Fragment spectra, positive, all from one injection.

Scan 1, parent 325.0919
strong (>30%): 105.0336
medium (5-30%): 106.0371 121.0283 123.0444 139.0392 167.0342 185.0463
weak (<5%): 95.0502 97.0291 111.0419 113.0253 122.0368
Likely formula C15H16O8 ([M+H]+, ion C15H17O8+). RT = 206 s.
Peak assignments: 95.0502: C6H7O+ | 105.0336: C7H5O+ | 121.0283: C7H5O2+ | 123.0444: C7H7O2+ | 139.0392: C7H7O3+ (loss of C8H10O5) | 167.0342: C8H7O4+ (loss of C7H10O4)

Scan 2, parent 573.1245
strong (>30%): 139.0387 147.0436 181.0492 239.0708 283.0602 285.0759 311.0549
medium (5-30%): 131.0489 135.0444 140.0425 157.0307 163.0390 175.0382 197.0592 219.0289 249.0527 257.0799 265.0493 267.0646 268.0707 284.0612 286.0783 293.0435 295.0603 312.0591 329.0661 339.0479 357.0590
Likely formula C27H24O14 ([M+H]+, ion C27H25O14+). RT = 226 s.
Chance of each structure for C27H24O14 [M+H]+: 40% O=C(C=CC1=CC(C(=O)O)C(c2ccc(O)c(O)c2)C(C(=O)O)C1C(=O)O)OC(Cc1ccc(O)c(O)c1)C(=O)O | 4% CC(=O)OC1C(O)C=C(C(=O)O)CC1OC(=O)C1c2c(C=CC(=O)O)cc(O)c(O)c2OC1c1ccc(O)c(O)c1 (in silico) | 3% O=C(C=CC1(O)C(O)C2C(=O)C(=O)C1C(C(=O)O)C2c1ccc(O)c(O)c1)OC(Cc1ccc(O)c(O)c1)C(=O)O (in silico) | 53% something else
Peak assignments: 131.0489: C9H7O+ | 135.0444: C8H7O2+ | 139.0387: C7H7O3+ | 147.0436: C9H7O2+ | 163.0390: C9H7O3+ | 175.0382: C10H7O3+ | 181.0492: C9H9O4+ | 197.0592: C13H9O2+ | 219.0289: C11H7O5+ | 239.0708: C15H11O3+ | 249.0527: C16H9O3+ | 257.0799: C15H13O4+ | 265.0493: C16H9O4+ | 267.0646: C16H11O4+ | 283.0602: C16H11O5+ | 285.0759: C16H13O5+ | 293.0435: C17H9O5+ | 295.0603: C17H11O5+ | 311.0549: C17H11O6+ | 329.0661: C17H13O7+ | 339.0479: C18H11O7+ | 357.0590: C18H13O8+

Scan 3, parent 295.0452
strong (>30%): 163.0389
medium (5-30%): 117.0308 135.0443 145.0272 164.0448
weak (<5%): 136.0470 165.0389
The ion is C13H11O8+. Likely class: Cinnamic acids and derivatives. RT = 220 s.
Chance of each structure: 30% caftaric acid, O=C(C=Cc1ccc(O)c(O)c1)OC(C(=O)O)C(O)C(=O)O as [M+H-H2O]+ | 8% O=C(O)C=C(OC(=O)C=Cc1ccc(O)c(O)c1)C(=O)O as [M+H]+ (in silico) | 62% something else
Peak assignments: 135.0443: C8H7O2+ (loss of C5H4O6) | 145.0272: C9H5O2+ (loss of C4H6O6) | 163.0389: C9H7O3+ (loss of C4H4O5)

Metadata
Source given for the study: food metagenome
Acquired on: maXis
Method: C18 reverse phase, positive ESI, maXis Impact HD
Extract: ethanol-water
Material: beverage
Study: GFOP - Food - Plate1-26;28
